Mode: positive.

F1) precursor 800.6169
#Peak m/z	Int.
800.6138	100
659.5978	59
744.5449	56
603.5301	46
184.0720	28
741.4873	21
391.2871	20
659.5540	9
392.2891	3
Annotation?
Mass differences fit C2H8NO4P to 659.5978. Tentative composition C45H87NO8P+. tR 474 s.

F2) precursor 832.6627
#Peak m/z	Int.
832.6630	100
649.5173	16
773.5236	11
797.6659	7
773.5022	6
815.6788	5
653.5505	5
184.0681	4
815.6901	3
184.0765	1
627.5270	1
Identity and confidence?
Ion formula C48H91NNaO8+; adduct and structure open. This ion alone may not settle the call. tR 474 s.

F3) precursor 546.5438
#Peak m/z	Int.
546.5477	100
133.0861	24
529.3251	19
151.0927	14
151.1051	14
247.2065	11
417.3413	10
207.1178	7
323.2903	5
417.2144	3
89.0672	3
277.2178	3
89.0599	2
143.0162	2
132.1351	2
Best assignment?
By mass alone: 133.0861 C6H13O3+, 89.0599 C4H9O2+. Often a marker: 133.0861 (polyethylene glycol unit); isomers are possible. tR 481 s.

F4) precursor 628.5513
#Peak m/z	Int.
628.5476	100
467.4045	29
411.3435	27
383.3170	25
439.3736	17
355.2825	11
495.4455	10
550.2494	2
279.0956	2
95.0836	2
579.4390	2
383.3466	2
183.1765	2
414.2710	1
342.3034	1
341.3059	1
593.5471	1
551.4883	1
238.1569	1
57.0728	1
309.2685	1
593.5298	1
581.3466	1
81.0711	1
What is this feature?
Ion formula C37H74NO6+; adduct and structure open. This scan alone may not settle the call. tR 496 s.

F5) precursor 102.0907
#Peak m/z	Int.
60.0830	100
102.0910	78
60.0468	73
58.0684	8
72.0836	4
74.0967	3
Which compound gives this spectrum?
Tentative composition C5H12NO+. tR 511 s.

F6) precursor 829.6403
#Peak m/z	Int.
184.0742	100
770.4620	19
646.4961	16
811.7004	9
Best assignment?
Tentative composition C46H90N2O8P+. tR 533 s.

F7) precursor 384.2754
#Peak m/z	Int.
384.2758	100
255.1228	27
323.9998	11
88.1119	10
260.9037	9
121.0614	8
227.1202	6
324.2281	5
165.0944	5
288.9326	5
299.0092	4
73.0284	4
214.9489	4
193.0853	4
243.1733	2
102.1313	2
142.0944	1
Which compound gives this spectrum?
By mass alone: 88.1119 C5H14N+, 73.0284 C3H5O2+. tR 583 s.

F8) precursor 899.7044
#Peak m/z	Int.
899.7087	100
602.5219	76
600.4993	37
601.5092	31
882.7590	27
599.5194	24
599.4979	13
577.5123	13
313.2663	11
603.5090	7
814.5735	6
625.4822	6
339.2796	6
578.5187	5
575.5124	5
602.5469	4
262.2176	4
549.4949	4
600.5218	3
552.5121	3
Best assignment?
Tentative composition C57H96NaO6+. This ion alone may not settle the call. tR 606 s.

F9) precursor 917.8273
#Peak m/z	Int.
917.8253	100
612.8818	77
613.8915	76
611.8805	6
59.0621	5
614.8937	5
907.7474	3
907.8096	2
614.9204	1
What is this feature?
Ion formula C57H109N2O6+; adduct and structure open. This ion alone may not settle the call. tR 637 s.

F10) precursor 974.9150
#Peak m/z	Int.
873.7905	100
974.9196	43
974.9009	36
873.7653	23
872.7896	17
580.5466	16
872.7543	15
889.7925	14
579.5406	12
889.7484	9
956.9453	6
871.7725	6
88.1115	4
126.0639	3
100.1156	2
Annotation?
Tentative composition C62H120NO6+. tR 653 s.

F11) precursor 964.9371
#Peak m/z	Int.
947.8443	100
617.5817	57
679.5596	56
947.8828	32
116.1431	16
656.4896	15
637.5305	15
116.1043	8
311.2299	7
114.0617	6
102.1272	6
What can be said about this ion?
By mass alone: 116.1431 C7H18N+, 102.1272 C6H16N+. tR 656 s.

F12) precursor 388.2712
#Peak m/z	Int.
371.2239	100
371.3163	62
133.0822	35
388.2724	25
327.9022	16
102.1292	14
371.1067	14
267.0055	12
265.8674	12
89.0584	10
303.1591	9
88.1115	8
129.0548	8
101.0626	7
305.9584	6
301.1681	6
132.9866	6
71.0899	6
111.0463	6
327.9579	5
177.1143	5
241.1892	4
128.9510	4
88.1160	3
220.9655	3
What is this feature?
By mass alone: 129.0548 C6H9O3+, 88.1115 C5H14N+. tR 769 s.

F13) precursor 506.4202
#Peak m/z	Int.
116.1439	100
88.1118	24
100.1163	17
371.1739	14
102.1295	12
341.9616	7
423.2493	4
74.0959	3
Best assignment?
By mass alone: 116.1439 C7H18N+, 88.1118 C5H14N+. Formula candidates: C31H56NO4+ (score 0.61, explains 51%). The first would be C31H55NO4 as [M+H]+. tR 826 s.

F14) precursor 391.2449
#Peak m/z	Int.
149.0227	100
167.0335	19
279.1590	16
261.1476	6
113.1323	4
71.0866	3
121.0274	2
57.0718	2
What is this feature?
Formula candidates: C21H36NaO5+ (score 0.10, explains 80%). tR 921 s.

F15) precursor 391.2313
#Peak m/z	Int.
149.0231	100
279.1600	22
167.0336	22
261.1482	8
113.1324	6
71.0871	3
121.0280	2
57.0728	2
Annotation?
Tentative composition C19H35O8+. The call may need more than this one scan. tR 971 s.

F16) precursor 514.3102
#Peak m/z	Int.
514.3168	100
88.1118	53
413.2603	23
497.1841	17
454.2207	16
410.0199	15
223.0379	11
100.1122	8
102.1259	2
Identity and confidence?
By mass alone: 100.1122 C6H14N+, 88.1118 C5H14N+. tR 1037 s.

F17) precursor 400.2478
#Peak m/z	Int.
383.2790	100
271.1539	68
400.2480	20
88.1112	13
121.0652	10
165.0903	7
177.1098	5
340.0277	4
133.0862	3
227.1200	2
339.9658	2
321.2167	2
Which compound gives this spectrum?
By mass alone: 121.0652 C8H9O+, 88.1112 C5H14N+. tR 1074 s.

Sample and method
Organism: Rattus norvegicus
Strain: high capacity runner (HCR)
Method: positive mode
Material: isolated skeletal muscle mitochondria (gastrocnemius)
Treatment: 10 minutes exercise
Study: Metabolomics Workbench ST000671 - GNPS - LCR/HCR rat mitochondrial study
Keywords: Metabolomics Workbench, ST000671, MS analysis
Accession: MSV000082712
